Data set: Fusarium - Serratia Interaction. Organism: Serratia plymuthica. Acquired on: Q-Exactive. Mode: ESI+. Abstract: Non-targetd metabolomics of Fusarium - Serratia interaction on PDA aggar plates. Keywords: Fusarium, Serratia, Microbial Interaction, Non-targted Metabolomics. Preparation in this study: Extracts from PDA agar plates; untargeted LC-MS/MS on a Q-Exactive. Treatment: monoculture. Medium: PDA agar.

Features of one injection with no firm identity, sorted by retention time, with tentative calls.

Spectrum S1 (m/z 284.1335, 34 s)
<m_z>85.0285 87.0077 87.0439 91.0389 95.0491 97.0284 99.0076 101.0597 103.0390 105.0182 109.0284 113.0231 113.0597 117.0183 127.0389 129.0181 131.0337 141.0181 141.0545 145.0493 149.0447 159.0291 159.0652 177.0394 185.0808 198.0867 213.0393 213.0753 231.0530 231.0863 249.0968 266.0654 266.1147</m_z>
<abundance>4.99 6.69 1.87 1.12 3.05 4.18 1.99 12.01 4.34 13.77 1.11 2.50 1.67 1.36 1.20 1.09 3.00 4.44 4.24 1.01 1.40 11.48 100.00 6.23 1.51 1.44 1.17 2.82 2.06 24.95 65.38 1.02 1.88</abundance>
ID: Best ion formula, uncertain: C10H22NO8+.
Assigned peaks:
  85.0285: C4H5O2+
  87.0077: C3H3O3+
  97.0284: C5H5O2+
  101.0597: C5H9O2+
  103.0390: C4H7O3+
  105.0182: C3H5O4+
  141.0181: C6H5O4+
  141.0545: C7H9O3+
  159.0652: C7H11O4+
  231.0863: C10H15O6+ (2 H2O + NH3 lost)
  249.0968: C10H17O7+ (H2O + NH3 lost)

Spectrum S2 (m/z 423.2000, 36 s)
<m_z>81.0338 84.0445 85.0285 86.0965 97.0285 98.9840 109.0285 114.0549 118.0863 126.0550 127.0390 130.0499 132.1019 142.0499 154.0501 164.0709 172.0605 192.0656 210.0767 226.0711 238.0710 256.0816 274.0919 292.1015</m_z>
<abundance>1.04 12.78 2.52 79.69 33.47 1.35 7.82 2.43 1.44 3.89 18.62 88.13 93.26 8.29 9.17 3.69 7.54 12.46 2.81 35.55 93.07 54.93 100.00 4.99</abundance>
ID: Best ion formula, uncertain: C17H31N2O10+. A better scan would help confirm this.
Assigned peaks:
  84.0445: C4H6NO+
  86.0965: C5H12N+
  97.0285: C5H5O2+
  109.0285: C6H5O2+
  127.0390: C6H7O3+
  130.0499: C5H8NO3+
  132.1019: C6H14NO2+
  142.0499: C6H8NO3+
  154.0501: C7H8NO3+
  172.0605: C7H10NO4+
  192.0656: C10H10NO3+
  226.0711: C10H12NO5+
  274.0919: C11H16NO7+
  292.1015: C11H18NO8+

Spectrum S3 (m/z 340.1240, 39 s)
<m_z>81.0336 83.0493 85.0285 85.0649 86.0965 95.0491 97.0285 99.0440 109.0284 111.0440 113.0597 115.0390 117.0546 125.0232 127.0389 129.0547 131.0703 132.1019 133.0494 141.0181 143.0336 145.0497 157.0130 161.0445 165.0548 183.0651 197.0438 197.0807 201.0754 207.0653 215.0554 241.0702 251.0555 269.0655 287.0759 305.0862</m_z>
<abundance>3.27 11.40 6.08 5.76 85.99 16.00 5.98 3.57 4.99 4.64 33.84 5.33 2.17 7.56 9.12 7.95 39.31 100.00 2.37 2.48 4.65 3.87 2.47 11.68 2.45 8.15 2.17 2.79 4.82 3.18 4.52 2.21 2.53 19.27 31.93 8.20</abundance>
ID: Best ion formula, uncertain: C12H22NO10+.
Assigned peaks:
  83.0493: C5H7O+
  85.0285: C4H5O2+
  85.0649: C5H9O+
  95.0491: C6H7O+
  97.0285: C5H5O2+
  109.0284: C6H5O2+
  111.0440: C6H7O2+
  113.0597: C6H9O2+
  115.0390: C5H7O3+
  125.0232: C6H5O3+
  127.0389: C6H7O3+
  129.0547: C6H9O3+
  131.0703: C6H11O3+
  143.0336: C6H7O4+
  161.0445: C6H9O5+
  183.0651: C9H11O4+
  201.0754: C9H13O5+
  215.0554: C9H11O6+
  269.0655: C12H13O7+ (H9NO3 lost)
  287.0759: C12H15O8+ (2 H2O + NH3 lost)
  305.0862: C12H17O9+ (H2O + NH3 lost)

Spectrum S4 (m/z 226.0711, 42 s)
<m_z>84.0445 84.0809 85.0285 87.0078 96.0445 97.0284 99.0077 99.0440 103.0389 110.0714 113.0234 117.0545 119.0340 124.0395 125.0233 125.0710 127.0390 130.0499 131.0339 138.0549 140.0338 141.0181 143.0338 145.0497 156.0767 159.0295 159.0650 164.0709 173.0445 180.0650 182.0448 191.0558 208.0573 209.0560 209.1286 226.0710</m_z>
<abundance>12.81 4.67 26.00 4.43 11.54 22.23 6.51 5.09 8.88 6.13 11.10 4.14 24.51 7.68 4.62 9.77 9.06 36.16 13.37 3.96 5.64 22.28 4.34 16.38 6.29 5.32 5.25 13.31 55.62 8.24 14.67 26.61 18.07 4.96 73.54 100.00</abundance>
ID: Best ion formula, uncertain: C10H12NO5+.
Assigned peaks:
  84.0445: C4H6NO+
  85.0285: C4H5O2+
  87.0078: C3H3O3+
  96.0445: C5H6NO+
  97.0284: C5H5O2+
  99.0077: C4H3O3+
  99.0440: C5H7O2+
  103.0389: C4H7O3+
  113.0234: C5H5O3+
  117.0545: C5H9O3+
  119.0340: C4H7O4+
  124.0395: C6H6NO2+
  125.0233: C6H5O3+
  127.0390: C6H7O3+ (C4H5NO2 lost)
  130.0499: C5H8NO3+ (C5H4O2 lost)
  131.0339: C5H7O4+ (C5H5NO lost)
  138.0549: C7H8NO2+ (C3H4O3 lost)
  140.0338: C6H6NO3+ (C4H6O2 lost)
  141.0181: C6H5O4+ (C4H7NO lost)
  143.0338: C6H7O4+ (C4H5NO lost)
  145.0497: C6H9O4+ (C4H3NO lost)
  159.0295: C6H7O5+ (C4H5N lost)
  159.0650: C7H11O4+ (C3HNO lost)
  164.0709: C9H10NO2+ (CH2O3 lost)
  173.0445: C7H9O5+ (C3H3N lost)
  180.0650: C9H10NO3+ (CH2O2 lost)
  182.0448: C8H8NO4+ (C2H4O lost)
  226.0710: C10H12NO5+ precursor

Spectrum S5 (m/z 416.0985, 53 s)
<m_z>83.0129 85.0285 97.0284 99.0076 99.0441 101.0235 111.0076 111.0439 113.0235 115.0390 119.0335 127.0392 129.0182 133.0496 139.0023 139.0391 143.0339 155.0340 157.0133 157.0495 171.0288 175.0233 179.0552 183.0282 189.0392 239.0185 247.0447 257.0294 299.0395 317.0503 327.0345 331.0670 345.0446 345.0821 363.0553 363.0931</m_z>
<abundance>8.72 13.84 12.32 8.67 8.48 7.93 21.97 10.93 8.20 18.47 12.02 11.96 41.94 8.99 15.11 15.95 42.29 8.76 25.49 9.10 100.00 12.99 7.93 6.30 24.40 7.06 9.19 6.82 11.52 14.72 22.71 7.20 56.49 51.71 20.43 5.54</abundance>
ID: By mass alone: 139.0391 C7H7O3+, 127.0392 C6H7O3+, 115.0390 C5H7O3+, 113.0235 C5H5O3+, 111.0076 C5H3O3+, 101.0235 C4H5O3+, 99.0441 C5H7O2+, 99.0076 C4H3O3+, 85.0285 C4H5O2+, 83.0129 C4H3O2+.

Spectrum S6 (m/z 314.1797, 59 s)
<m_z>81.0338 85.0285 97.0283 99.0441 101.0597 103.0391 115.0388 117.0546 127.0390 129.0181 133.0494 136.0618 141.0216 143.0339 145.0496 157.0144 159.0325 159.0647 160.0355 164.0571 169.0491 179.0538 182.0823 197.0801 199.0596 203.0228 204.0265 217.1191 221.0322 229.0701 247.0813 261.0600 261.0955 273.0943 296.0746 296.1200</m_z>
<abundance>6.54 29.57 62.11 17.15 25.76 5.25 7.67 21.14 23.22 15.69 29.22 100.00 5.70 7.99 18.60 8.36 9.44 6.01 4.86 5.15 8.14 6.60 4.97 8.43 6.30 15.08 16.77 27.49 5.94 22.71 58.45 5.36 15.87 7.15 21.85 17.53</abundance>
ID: By mass alone: 127.0390 C6H7O3+, 117.0546 C5H9O3+, 115.0388 C5H7O3+, 103.0391 C4H7O3+, 99.0441 C5H7O2+, 85.0285 C4H5O2+, 81.0338 C5H5O+.

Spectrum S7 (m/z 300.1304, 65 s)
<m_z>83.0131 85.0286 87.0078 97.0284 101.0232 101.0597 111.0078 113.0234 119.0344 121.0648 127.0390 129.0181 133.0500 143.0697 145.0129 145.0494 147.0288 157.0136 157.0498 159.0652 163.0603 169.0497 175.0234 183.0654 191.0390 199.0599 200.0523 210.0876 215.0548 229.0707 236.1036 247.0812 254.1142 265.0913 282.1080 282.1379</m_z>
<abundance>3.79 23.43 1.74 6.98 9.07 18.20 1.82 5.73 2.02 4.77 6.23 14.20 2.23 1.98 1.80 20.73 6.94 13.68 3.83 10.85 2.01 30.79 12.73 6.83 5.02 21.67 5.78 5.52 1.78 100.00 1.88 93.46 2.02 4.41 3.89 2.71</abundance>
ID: C10H22NO9+; most likely C10H18O9 as [M+NH4]+. No structure assigned.
Assigned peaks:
  85.0286: C4H5O2+
  97.0284: C5H5O2+
  101.0232: C4H5O3+
  101.0597: C5H9O2+
  113.0234: C5H5O3+
  121.0648: C8H9O+
  127.0390: C6H7O3+
  129.0181: C5H5O4+
  145.0494: C6H9O4+
  147.0288: C5H7O5+
  157.0136: C6H5O5+
  159.0652: C7H11O4+
  169.0497: C8H9O4+
  183.0654: C9H11O4+
  199.0599: C9H11O5+
  229.0707: C10H13O6+ (H9NO3 lost)
  247.0812: C10H15O7+ (2 H2O + NH3 lost)
  265.0913: C10H17O8+ (H2O + NH3 lost)

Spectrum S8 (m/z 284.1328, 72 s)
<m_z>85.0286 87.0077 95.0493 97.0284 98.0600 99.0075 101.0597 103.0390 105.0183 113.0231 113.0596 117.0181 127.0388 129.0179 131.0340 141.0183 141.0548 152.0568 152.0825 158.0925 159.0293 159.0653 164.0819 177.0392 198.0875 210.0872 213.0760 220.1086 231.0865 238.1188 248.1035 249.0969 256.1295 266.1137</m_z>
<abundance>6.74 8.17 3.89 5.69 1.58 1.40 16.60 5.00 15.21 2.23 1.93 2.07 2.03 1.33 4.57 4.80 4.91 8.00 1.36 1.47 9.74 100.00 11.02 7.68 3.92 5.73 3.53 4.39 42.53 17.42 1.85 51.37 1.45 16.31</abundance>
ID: By mass alone: 105.0183 C3H5O4+, 101.0597 C5H9O2+, 87.0077 C3H3O3+, 85.0286 C4H5O2+.

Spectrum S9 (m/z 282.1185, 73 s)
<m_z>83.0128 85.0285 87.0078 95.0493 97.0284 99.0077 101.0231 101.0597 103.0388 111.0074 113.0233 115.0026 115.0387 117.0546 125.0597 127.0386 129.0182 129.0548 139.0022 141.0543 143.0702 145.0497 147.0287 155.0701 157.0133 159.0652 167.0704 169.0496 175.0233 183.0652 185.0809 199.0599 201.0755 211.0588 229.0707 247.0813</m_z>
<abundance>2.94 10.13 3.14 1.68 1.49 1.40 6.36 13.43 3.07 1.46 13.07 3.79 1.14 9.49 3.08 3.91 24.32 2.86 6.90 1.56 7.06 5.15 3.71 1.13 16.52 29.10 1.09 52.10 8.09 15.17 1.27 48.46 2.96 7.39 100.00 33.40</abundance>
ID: Best ion formula, uncertain: C10H20NO8+. This ion alone may not settle the call.
Assigned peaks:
  85.0285: C4H5O2+
  101.0231: C4H5O3+
  101.0597: C5H9O2+
  113.0233: C5H5O3+
  117.0546: C5H9O3+
  129.0182: C5H5O4+
  143.0702: C7H11O3+
  145.0497: C6H9O4+
  159.0652: C7H11O4+
  169.0496: C8H9O4+
  183.0652: C9H11O4+ (CH9NO4 lost)
  199.0599: C9H11O5+ (CH9NO3 lost)
  229.0707: C10H13O6+ (2 H2O + NH3 lost)
  247.0813: C10H15O7+ (H2O + NH3 lost)

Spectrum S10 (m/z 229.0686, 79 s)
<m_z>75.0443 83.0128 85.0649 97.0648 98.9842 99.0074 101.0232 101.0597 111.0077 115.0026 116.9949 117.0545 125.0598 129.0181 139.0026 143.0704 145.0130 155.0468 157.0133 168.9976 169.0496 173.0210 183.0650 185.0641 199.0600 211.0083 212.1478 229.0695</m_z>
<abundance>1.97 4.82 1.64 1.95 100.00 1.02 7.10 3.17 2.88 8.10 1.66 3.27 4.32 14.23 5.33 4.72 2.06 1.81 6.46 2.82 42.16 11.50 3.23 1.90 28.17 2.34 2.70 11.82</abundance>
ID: By mass alone: 101.0232 C4H5O3+. Formula candidates: C8H14NaO6+, score 0.19.

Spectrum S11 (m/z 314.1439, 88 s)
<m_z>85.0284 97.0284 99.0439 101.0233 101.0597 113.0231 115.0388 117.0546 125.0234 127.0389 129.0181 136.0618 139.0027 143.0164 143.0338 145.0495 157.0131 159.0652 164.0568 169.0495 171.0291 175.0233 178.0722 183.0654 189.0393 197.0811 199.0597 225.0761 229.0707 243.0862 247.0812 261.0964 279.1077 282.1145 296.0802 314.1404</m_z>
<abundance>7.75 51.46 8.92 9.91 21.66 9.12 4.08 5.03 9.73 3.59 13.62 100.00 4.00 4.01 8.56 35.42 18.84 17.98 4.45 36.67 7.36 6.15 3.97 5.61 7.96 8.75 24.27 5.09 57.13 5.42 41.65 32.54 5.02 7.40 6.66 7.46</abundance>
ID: C11H24NO9+; most likely C11H20O9 as [M+NH4]+. No structure assigned. A better scan would help confirm this.
Assigned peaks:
  85.0284: C4H5O2+
  97.0284: C5H5O2+
  99.0439: C5H7O2+
  101.0233: C4H5O3+
  101.0597: C5H9O2+
  113.0231: C5H5O3+
  115.0388: C5H7O3+
  117.0546: C5H9O3+
  125.0234: C6H5O3+
  129.0181: C5H5O4+
  143.0338: C6H7O4+
  145.0495: C6H9O4+
  157.0131: C6H5O5+
  159.0652: C7H11O4+
  169.0495: C8H9O4+
  171.0291: C7H7O5+
  183.0654: C9H11O4+
  197.0811: C10H13O4+
  199.0597: C9H11O5+
  225.0761: C11H13O5+ (H11NO4 lost)
  229.0707: C10H13O6+ (CH11NO3 lost)
  243.0862: C11H15O6+ (H9NO3 lost)
  247.0812: C10H15O7+ (CH9NO2 lost)
  261.0964: C11H17O7+ (2 H2O + NH3 lost)
  279.1077: C11H19O8+ (H2O + NH3 lost)

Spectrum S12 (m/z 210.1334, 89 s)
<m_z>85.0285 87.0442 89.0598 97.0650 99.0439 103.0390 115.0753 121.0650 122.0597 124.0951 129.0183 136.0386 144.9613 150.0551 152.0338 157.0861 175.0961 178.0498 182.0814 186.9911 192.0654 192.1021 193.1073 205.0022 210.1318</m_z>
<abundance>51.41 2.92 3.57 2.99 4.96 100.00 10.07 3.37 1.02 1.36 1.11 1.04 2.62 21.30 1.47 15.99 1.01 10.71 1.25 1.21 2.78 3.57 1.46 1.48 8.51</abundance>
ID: C8H20NO5+; most likely C8H16O5 as [M+NH4]+. No structure assigned.
Assigned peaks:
  85.0285: C4H5O2+
  99.0439: C5H7O2+
  103.0390: C4H7O3+
  115.0753: C6H11O2+ (C2H9NO3 lost)
  157.0861: C8H13O3+ (2 H2O + NH3 lost)
  210.1318: C8H20NO5+ precursor

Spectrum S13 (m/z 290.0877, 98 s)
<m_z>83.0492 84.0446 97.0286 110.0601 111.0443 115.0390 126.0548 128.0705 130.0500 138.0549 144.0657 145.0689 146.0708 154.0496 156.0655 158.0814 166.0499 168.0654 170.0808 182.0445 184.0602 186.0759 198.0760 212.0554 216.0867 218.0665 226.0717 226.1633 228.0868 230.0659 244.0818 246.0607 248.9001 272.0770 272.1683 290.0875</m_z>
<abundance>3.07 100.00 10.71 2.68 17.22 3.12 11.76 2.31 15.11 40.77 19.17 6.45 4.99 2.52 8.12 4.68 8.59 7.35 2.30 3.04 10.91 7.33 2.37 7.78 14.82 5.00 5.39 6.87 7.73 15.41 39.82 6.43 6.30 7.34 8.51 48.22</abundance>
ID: Best ion formula, uncertain: C11H16NO8+.
Assigned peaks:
  84.0446: C4H6NO+
  97.0286: C5H5O2+
  111.0443: C6H7O2+
  126.0548: C6H8NO2+
  130.0500: C5H8NO3+
  138.0549: C7H8NO2+
  144.0657: C6H10NO3+
  156.0655: C7H10NO3+
  158.0814: C7H12NO3+
  166.0499: C8H8NO3+
  168.0654: C8H10NO3+
  184.0602: C8H10NO4+
  186.0759: C8H12NO4+
  212.0554: C9H10NO5+ (C2H6O3 lost)
  216.0867: C9H14NO5+ (C2H2O3 lost)
  218.0665: C8H12NO6+ (C3H4O2 lost)
  226.0717: C10H12NO5+ (CH2O2 + H2O lost)
  228.0868: C10H14NO5+ (CH2O3 lost)
  230.0659: C9H12NO6+ (C2H4O2 lost)
  244.0818: C10H14NO6+ (CH2O2 lost)
  246.0607: C9H12NO7+ (C2H4O lost)
  272.0770: C11H14NO7+ (H2O lost)
  290.0875: C11H16NO8+ precursor

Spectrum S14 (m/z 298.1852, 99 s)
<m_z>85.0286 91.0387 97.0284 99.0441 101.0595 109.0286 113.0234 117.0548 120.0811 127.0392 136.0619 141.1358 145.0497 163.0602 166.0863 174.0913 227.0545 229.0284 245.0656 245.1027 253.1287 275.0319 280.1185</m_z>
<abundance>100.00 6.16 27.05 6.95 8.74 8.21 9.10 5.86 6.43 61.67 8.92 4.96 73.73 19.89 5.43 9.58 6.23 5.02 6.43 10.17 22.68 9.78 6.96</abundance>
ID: By mass alone: 120.0811 C8H10N+, 109.0286 C6H5O2+, 97.0284 C5H5O2+, 91.0387 C3H7O3+, 85.0286 C4H5O2+.

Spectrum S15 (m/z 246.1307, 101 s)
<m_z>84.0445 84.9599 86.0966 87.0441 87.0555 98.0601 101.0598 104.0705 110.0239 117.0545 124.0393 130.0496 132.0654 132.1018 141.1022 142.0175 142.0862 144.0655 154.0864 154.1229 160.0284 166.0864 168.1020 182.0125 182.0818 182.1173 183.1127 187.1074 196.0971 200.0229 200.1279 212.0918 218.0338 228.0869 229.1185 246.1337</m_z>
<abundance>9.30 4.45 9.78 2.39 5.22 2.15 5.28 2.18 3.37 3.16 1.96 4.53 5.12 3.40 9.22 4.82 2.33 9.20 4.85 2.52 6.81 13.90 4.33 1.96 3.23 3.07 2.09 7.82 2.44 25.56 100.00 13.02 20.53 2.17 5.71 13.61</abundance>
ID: C11H20NO5+; most likely C11H19NO5 as [M+H]+. No structure assigned. Likely class: Carboxylic acids and derivatives.
Assigned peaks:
  84.0445: C4H6NO+
  86.0966: C5H12N+
  101.0598: C5H9O2+
  130.0496: C5H8NO3+
  132.0654: C5H10NO3+
  144.0655: C6H10NO3+
  154.0864: C8H12NO2+ (C3H8O3 lost)
  166.0864: C9H12NO2+ (C2H8O3 lost)
  168.1020: C9H14NO2+ (C2H6O3 lost)
  200.1279: C10H18NO3+ (CH2O2 lost)
  212.0918: C10H14NO4+ (CH6O lost)
  246.1337: C11H20NO5+ precursor

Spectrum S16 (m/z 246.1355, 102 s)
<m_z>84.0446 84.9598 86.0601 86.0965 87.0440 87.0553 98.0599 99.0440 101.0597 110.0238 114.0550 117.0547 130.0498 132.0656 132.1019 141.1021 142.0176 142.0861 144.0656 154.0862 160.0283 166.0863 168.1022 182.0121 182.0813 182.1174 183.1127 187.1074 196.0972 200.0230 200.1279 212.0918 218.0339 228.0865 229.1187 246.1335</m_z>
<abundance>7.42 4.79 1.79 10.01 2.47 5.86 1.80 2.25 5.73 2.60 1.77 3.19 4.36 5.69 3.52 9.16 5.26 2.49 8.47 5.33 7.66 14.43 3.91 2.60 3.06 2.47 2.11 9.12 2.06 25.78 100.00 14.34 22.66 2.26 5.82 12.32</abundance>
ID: By mass alone: 144.0656 C6H10NO3+, 132.0656 C5H10NO3+, 101.0597 C5H9O2+, 87.0553 C3H7N2O+, 86.0965 C5H12N+, 84.0446 C4H6NO+.
